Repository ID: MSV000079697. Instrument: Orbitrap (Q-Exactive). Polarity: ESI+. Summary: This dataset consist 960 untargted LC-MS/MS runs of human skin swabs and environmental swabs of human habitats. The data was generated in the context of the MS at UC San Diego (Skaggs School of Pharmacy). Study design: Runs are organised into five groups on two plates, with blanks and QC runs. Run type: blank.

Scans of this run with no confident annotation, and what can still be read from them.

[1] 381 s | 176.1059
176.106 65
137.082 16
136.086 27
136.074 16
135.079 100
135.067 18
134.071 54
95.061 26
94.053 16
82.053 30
Fragments with one fitting formula: 134.071 C7H8N3+. No formula scored well. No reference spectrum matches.

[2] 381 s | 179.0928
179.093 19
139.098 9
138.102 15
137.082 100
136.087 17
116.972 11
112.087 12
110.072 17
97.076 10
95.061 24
Likely formula C8H10N4O ([M+H]+, ion C8H11N4O+).
Assigned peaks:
95.061 C5H7N2+ loss of C3H4N2O
97.076 C5H9N2+ loss of C3H2N2O
110.072 C5H8N3+ loss of C3H3NO
112.087 C5H10N3+ loss of C3HNO
136.087 C7H10N3+ loss of HNCO
137.082 C6H9N4+ loss of C2H2O
179.093 C8H11N4O+ precursor

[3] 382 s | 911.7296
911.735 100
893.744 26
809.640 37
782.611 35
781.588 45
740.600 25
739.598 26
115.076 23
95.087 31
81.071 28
Best ion formula, uncertain: C55H100NaO8+. This ion alone may not settle the call.

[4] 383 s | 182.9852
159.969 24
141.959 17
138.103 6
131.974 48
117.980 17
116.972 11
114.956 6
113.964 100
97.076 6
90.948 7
Reads as inorganic or metal-containing ion.

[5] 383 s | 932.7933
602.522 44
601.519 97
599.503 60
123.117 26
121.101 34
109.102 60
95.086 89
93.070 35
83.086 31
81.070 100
Best ion formula, uncertain: C57H106NO8+.
Assigned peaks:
81.070 C6H9+
83.086 C6H11+
93.070 C7H9+
95.086 C7H11+
109.102 C8H13+
121.101 C9H13+
123.117 C9H15+
599.503 C39H67O4+
601.519 C39H69O4+

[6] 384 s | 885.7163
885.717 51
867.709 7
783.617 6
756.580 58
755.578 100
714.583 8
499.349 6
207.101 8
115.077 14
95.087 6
Best ion formula, uncertain: C53H98NaO8+. This ion alone may not settle the call.

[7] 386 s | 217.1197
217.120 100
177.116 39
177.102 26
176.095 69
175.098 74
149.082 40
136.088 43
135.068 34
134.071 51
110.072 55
Best ion formula, uncertain: C10H13N6+. A better scan would help confirm this.
Assigned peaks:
110.072 C5H8N3+
134.071 C7H8N3+ loss of C3H5N3
149.082 C7H9N4+ loss of C3H4N2
175.098 C9H11N4+ loss of CH2N2
177.102 C8H11N5+•
217.120 C10H13N6+ precursor

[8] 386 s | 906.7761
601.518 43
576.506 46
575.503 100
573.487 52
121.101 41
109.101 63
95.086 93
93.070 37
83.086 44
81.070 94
Best ion formula, uncertain: C55H104NO8+.
Assigned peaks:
81.070 C6H9+
83.086 C6H11+
93.070 C7H9+
95.086 C7H11+
109.101 C8H13+
121.101 C9H13+
573.487 C37H65O4+
575.503 C37H67O4+
601.518 C39H69O4+

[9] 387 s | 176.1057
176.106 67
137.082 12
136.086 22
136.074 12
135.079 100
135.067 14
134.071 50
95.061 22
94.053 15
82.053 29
Fragments with one fitting formula: 135.067 C6H7N4+, 134.071 C7H8N3+. No formula scored well. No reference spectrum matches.

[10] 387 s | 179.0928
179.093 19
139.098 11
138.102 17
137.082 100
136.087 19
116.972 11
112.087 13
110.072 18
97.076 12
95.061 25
Likely formula C8H10N4O ([M+H]+, ion C8H11N4O+).
Assigned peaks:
95.061 C5H7N2+ loss of C3H4N2O
97.076 C5H9N2+ loss of C3H2N2O
110.072 C5H8N3+ loss of C3H3NO
112.087 C5H10N3+ loss of C3HNO
136.087 C7H10N3+ loss of HNCO
137.082 C6H9N4+ loss of C2H2O
179.093 C8H11N4O+ precursor

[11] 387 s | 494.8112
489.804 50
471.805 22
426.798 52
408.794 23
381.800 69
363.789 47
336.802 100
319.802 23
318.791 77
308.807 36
Reads as inorganic or metal-containing ion.

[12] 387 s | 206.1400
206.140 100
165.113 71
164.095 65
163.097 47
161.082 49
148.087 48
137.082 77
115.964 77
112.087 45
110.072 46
Best ion formula, uncertain: C10H16N5+.
Assigned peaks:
110.072 C5H8N3+ loss of C5H8N2
112.087 C5H10N3+ loss of C5H6N2
137.082 C6H9N4+ loss of C4H7N
148.087 C8H10N3+ loss of C2H6N2
161.082 C8H9N4+ loss of C2H7N
163.097 C8H11N4+ loss of C2H5N
165.113 C8H13N4+ loss of C2H3N
206.140 C10H16N5+ precursor

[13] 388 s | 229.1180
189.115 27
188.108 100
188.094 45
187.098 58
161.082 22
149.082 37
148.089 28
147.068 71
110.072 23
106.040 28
Fragments with one fitting formula: 110.072 C5H8N3+, 106.040 C5H4N3+. Possible markers: 110.072 (histidine immonium). No formula scored well. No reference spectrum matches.

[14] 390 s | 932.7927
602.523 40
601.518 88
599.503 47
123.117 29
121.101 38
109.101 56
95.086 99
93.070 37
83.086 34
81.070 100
Best ion formula, uncertain: C57H106NO8+.
Assigned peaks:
81.070 C6H9+
83.086 C6H11+
93.070 C7H9+
95.086 C7H11+
109.101 C8H13+
121.101 C9H13+
123.117 C9H15+
599.503 C39H67O4+
601.518 C39H69O4+

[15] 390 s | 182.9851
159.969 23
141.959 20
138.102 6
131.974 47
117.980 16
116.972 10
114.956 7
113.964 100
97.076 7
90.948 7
Reads as inorganic or metal-containing ion.

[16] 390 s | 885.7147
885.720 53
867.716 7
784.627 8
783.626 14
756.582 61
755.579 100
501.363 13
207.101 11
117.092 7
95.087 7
Best ion formula, uncertain: C53H98NaO8+.
Assigned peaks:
95.087 C7H11+
117.092 C6H13O2+
755.579 C45H80NaO7+
885.720 C53H98NaO8+ precursor

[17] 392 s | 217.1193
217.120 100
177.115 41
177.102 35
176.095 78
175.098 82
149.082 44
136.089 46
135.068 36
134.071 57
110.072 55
Best ion formula, uncertain: C10H13N6+. A better scan would help confirm this.
Assigned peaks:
110.072 C5H8N3+
134.071 C7H8N3+ loss of C3H5N3
149.082 C7H9N4+ loss of C3H4N2
175.098 C9H11N4+ loss of CH2N2
177.102 C8H11N5+•
217.120 C10H13N6+ precursor

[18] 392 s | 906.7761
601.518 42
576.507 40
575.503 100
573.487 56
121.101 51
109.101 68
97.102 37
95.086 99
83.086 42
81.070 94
Best ion formula, uncertain: C55H104NO8+.
Assigned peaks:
81.070 C6H9+
83.086 C6H11+
95.086 C7H11+
97.102 C7H13+
109.101 C8H13+
121.101 C9H13+
573.487 C37H65O4+
601.518 C39H69O4+

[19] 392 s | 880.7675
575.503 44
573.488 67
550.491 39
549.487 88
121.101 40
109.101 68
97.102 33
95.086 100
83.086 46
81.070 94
Fragments with one fitting formula: 121.101 C9H13+, 109.101 C8H13+, 97.102 C7H13+, 95.086 C7H11+, 83.086 C6H11+, 81.070 C6H9+. No formula scored well. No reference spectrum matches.

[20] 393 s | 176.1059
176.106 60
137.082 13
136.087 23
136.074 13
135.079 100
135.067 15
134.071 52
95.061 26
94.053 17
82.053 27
Fragments with one fitting formula: 135.067 C6H7N4+, 134.071 C7H8N3+. No formula scored well. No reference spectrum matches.

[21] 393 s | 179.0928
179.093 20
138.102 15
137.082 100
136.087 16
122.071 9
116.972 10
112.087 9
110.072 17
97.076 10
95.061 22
Likely formula C8H10N4O ([M+H]+, ion C8H11N4O+).
Assigned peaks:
95.061 C5H7N2+ loss of C3H4N2O
97.076 C5H9N2+ loss of C3H2N2O
110.072 C5H8N3+ loss of C3H3NO
112.087 C5H10N3+ loss of C3HNO
122.071 C6H8N3+ loss of C2H3NO
136.087 C7H10N3+ loss of HNCO
137.082 C6H9N4+ loss of C2H2O
179.093 C8H11N4O+ precursor

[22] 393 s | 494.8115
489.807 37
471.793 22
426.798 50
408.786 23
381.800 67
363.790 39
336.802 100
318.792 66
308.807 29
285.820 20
Reads as inorganic or metal-containing ion.

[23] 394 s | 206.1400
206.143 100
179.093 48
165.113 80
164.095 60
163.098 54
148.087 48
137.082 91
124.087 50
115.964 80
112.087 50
Fragments with one fitting formula: 148.087 C8H10N3+, 124.087 C6H10N3+, 112.087 C5H10N3+. No formula scored well. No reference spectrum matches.

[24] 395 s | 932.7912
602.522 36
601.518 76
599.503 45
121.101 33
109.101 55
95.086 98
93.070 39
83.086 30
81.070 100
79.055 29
Best ion formula, uncertain: C57H106NO8+.
Assigned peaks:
79.055 C6H7+
81.070 C6H9+
83.086 C6H11+
93.070 C7H9+
95.086 C7H11+
109.101 C8H13+
121.101 C9H13+
599.503 C39H67O4+
601.518 C39H69O4+

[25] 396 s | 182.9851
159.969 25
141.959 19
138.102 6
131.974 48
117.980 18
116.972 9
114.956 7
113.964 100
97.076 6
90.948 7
Reads as inorganic or metal-containing ion.

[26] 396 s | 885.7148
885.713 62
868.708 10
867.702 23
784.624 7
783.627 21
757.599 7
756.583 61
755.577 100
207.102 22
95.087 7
Fragments with one fitting formula: 95.087 C7H11+. No formula scored well. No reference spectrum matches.

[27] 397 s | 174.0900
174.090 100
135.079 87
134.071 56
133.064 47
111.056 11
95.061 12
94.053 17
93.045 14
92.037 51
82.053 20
Fragments with one fitting formula: 134.071 C7H8N3+. No formula scored well. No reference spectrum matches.

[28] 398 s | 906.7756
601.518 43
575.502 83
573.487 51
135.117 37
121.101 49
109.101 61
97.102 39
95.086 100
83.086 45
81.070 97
Best ion formula, uncertain: C55H104NO8+.
Assigned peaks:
81.070 C6H9+
83.086 C6H11+
95.086 C7H11+
97.102 C7H13+
109.101 C8H13+
121.101 C9H13+
135.117 C10H15+
573.487 C37H65O4+

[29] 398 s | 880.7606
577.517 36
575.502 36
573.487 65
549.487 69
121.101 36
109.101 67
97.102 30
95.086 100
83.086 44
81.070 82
Likely formula C53H98O8 ([M+NH4]+, ion C53H102NO8+).
Assigned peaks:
81.070 C6H9+
83.086 C6H11+
95.086 C7H11+
97.102 C7H13+
109.101 C8H13+
121.101 C9H13+
549.487 C35H65O4+

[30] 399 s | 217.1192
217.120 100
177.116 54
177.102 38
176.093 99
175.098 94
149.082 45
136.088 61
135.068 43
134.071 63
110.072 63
Best ion formula, uncertain: C10H13N6+. A better scan would help confirm this.
Assigned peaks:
110.072 C5H8N3+
134.071 C7H8N3+ loss of C3H5N3
135.068 C6H7N4+ loss of C4H6N2
149.082 C7H9N4+ loss of C3H4N2
175.098 C9H11N4+ loss of CH2N2
177.102 C8H11N5+•
217.120 C10H13N6+ precursor

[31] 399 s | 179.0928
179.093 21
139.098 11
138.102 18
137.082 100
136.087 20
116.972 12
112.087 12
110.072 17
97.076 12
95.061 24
Likely formula C8H10N4O ([M+H]+, ion C8H11N4O+).
Assigned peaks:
95.061 C5H7N2+ loss of C3H4N2O
97.076 C5H9N2+ loss of C3H2N2O
110.072 C5H8N3+ loss of C3H3NO
112.087 C5H10N3+ loss of C3HNO
136.087 C7H10N3+ loss of HNCO
137.082 C6H9N4+ loss of C2H2O
179.093 C8H11N4O+ precursor

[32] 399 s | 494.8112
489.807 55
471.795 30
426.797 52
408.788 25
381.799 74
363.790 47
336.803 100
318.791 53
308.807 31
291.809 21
Reads as inorganic or metal-containing ion.

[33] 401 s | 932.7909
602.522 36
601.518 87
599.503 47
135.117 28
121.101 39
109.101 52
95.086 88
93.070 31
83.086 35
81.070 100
Best ion formula, uncertain: C57H106NO8+.
Assigned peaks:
81.070 C6H9+
83.086 C6H11+
93.070 C7H9+
95.086 C7H11+
109.101 C8H13+
121.101 C9H13+
135.117 C10H15+
599.503 C39H67O4+
601.518 C39H69O4+

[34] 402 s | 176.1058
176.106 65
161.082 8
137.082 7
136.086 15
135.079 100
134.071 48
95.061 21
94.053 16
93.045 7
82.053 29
Fragments with one fitting formula: 134.071 C7H8N3+. No formula scored well. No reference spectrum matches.
